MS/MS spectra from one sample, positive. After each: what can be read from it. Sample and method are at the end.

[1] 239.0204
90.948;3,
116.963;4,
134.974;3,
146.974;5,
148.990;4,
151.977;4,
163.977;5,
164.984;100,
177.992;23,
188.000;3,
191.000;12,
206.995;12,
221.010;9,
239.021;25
Reads as iron adduct ion (FeC6H15O6+). RT 77 s.

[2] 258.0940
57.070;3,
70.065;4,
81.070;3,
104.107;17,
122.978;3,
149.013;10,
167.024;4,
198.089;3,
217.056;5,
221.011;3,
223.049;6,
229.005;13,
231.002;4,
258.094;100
The ion is C9H17NNaO6+. This ion alone may not settle the call. RT 78 s.

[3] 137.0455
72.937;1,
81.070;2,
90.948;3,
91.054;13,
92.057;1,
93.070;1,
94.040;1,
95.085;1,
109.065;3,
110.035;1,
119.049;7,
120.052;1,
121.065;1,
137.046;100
The ion is C5H5N4O+. RT 79 s.

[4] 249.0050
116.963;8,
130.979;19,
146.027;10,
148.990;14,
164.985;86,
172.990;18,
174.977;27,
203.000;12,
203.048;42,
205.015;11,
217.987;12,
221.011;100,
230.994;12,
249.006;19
Mass differences fit H2O to 230.994, CO to 221.011, CO2 to 205.015, CH2O2 to 203.000. RT 80 s.

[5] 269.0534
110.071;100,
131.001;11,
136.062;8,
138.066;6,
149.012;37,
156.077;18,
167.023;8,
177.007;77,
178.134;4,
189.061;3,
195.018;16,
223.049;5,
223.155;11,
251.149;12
Low-mass fragments fit 138.066 C6H8N3O+, 136.062 C5H6N5+, 110.071 C5H8N3+. Often a marker: 110.071 (histidine immonium); isomers are possible. RT 80 s.

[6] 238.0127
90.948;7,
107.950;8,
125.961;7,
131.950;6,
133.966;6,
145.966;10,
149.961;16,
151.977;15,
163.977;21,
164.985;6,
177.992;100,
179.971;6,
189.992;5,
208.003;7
Likely inorganic or metal-containing ion. RT 80 s.

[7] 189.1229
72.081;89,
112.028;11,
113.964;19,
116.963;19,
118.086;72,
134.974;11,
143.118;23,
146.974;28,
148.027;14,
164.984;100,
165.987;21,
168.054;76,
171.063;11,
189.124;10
Ion C8H17N2O3+, likely [M+H]+ of C8H16N2O3; structure open. Much of the strong signal is not assigned to this ion. RT 81 s.

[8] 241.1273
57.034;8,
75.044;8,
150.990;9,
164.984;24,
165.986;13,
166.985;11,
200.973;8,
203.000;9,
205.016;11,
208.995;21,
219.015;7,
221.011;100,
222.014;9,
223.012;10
Ion C9H21O7+, likely [M+H]+ of C9H20O7; structure open. Much of the strong signal is not assigned to this ion. RT 81 s.

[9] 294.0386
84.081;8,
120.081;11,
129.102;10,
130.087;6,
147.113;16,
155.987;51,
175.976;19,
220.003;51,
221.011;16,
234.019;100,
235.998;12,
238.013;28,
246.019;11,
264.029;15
Mass differences fit CH2O to 264.029, C2H4O2 to 234.019. Low-mass fragments fit 130.087 C6H12NO2+, 84.081 C5H10N+. RT 82 s.

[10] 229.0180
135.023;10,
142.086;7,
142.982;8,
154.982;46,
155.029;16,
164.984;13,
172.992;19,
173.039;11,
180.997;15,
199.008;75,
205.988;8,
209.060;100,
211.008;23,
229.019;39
Mass differences fit H2O to 211.008, CH2O to 199.008. RT 83 s.

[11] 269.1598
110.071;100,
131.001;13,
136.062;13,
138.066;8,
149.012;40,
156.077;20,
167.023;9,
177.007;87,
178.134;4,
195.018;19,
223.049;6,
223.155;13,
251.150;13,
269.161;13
[M+H]+ of C12H20N4O3; a weak lead is Histidinyl-Isoleucine, CCC(C)C(NC(=O)C(N)Cc1c[nH]cn1)C(=O)O or something close to it. RT 84 s.

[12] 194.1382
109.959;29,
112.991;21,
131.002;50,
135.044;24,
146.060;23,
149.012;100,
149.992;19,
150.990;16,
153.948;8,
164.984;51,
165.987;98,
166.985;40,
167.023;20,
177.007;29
Best ion formula, uncertain: C8H20NO4+. This ion alone may not settle the call. Much of the strong signal is not assigned to this ion. RT 86 s.

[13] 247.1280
72.081;23 "C4H10N+",
84.044;18 "C4H6NO+",
84.081;10 "C5H10N+",
86.096;100 "C5H12N+",
118.086;27 "C5H12NO2+",
129.102;7 "C6H13N2O+",
133.061;12 "C4H9N2O3+",
140.107;11 "C8H14NO+",
172.978;22,
183.113;59 "C9H15N2O2+",
219.015;8,
229.004;7,
229.020;8,
229.119;15 "C10H17N2O4+"
Ion C10H19N2O5+, likely [M+H]+ of C10H18N2O5; structure open. Class: Carboxylic acids and derivatives. RT 86 s.
Chance of each structure for C10H18N2O5 [M+H]+: 0.13 Ile-Asp, CCC(C)C(N)C(=O)NC(CC(=O)O)C(=O)O; 0.11 Leu-Asp, CC(C)CC(N)C(=O)NC(CC(=O)O)C(=O)O; 0.07 Asp-Ile, CCC(C)C(NC(=O)C(N)CC(=O)O)C(=O)O; 0.69 other

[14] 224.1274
58.065;11 "C3H8N+",
60.081;6 "C3H10N+",
79.054;5 "C6H7+",
93.070;17 "C7H9+",
121.065;14 "C8H9O+",
136.076;7 "C8H10NO+",
141.959;5,
149.012;13,
159.076;6,
164.940;4,
164.985;14,
165.055;57 "C9H9O3+",
182.951;55,
224.128;100 "precursor"
The ion is C12H18NO3+. A better scan would help confirm this. RT 87 s.
Chance of each structure for C12H18NO3 [M]+: 0.09 tyrosine betaine, C[N+](C)(C)C(Cc1ccc(O)cc1)C(=O)O; 0.04 C[N+](C)(C)CC(OC(=O)O)c1ccccc1 (in silico); 0.87 other

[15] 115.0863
56.050;4 "C3H6N+",
56.965;1,
57.034;1 "C3H5O+",
58.065;21 "C3H8N+",
60.045;2 "C2H6NO+",
69.070;1,
70.065;1,
71.049;1,
72.937;1,
74.060;1 "C3H8NO+",
87.055;7 "C3H7N2O+",
87.092;15 "C4H11N2+",
115.087;100 "precursor"
Tentatively 1,3-Dimethyl-2-imidazolidinone, CN1CCN(C)C1=O (C5H10N2O, [M+H]+). RT 90 s.
Chance of each structure for C5H10N2O [M+H]+: 0.66 1,3-Dimethyl-2-imidazolidinone, CN1CCN(C)C1=O; 0.07 1-methylpiperazin-2-one, CN1CCNCC1=O; 0.27 other

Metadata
Organism or sample type: Canis lupus
Acquired on: Q Exactive
Study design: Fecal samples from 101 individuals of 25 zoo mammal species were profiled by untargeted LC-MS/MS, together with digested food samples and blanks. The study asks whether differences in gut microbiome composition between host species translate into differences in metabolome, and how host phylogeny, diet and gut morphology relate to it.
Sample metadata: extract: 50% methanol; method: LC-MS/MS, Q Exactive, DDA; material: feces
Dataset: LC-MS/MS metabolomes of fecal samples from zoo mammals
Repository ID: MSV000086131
